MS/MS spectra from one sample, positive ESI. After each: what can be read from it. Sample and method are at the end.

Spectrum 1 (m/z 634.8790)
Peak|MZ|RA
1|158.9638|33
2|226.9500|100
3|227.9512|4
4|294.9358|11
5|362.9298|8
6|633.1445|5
Likely inorganic or metal-containing ion. RT 2778 s.

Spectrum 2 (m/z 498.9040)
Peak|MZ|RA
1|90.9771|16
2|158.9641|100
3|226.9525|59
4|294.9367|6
Likely inorganic or metal-containing ion. RT 2781 s.

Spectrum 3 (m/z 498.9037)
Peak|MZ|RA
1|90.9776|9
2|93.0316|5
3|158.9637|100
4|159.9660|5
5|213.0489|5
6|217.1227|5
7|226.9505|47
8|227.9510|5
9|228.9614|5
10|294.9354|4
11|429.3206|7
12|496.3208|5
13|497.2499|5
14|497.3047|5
Likely inorganic or metal-containing ion. RT 2784 s.

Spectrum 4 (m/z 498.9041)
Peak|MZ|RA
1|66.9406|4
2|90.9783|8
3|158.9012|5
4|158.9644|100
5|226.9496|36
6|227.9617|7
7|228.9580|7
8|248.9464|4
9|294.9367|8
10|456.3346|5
Likely inorganic or metal-containing ion. RT 2775 s.

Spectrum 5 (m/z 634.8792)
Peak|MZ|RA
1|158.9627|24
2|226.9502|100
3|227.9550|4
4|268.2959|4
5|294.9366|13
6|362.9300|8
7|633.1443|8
Likely inorganic or metal-containing ion. RT 2777 s.

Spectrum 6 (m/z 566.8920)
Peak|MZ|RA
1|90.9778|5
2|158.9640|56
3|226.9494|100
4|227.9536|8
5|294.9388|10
Likely inorganic or metal-containing ion. RT 2787 s.

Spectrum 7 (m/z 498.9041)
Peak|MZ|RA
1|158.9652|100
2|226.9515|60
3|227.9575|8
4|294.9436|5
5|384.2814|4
Likely inorganic or metal-containing ion. RT 2782 s.

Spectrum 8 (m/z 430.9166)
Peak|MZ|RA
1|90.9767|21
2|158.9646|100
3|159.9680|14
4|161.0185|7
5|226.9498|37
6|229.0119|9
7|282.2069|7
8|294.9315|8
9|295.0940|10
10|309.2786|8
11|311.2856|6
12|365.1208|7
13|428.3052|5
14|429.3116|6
Likely inorganic or metal-containing ion. RT 2785 s.

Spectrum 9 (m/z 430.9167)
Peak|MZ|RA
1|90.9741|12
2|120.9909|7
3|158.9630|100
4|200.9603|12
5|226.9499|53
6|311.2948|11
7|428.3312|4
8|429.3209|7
Likely inorganic or metal-containing ion. RT 2783 s.

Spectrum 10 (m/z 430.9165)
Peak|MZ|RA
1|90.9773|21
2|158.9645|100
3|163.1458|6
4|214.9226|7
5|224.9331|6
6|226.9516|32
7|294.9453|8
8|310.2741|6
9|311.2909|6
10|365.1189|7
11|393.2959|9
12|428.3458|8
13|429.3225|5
Likely inorganic or metal-containing ion. RT 2782 s.

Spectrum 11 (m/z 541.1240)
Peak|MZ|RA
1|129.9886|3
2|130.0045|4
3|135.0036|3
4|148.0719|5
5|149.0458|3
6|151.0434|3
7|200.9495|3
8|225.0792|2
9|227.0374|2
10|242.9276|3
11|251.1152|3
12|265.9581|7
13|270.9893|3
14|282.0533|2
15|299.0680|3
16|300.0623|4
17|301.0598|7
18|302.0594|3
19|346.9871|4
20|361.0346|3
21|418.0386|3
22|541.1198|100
No formula scored well. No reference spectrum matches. RT 2782 s.

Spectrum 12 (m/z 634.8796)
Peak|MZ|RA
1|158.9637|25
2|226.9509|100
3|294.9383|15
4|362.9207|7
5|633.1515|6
Likely inorganic or metal-containing ion. RT 2775 s.

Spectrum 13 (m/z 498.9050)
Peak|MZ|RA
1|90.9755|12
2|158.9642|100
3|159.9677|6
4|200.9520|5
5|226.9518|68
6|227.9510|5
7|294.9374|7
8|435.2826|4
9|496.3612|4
Likely inorganic or metal-containing ion. RT 2779 s.

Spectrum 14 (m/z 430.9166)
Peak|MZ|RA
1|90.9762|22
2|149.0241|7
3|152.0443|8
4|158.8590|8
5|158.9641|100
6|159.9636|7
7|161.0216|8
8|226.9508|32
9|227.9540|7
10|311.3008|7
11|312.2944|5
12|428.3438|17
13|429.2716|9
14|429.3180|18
Likely inorganic or metal-containing ion. RT 2779 s.

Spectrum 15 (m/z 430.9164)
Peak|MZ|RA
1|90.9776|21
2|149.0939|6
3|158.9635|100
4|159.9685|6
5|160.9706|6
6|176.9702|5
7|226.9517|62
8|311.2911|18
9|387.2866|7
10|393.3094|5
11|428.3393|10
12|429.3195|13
Reads as salt cluster ion (C6H6O12Na7+). RT 2776 s.

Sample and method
Organism: Pseudomonas aeruginosa
Mass spectrometer: maXis
Preparation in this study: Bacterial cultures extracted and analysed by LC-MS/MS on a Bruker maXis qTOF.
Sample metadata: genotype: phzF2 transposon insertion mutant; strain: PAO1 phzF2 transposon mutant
Study: Paeruginosa PAO1 - PhzF2 metabolomics
Accession: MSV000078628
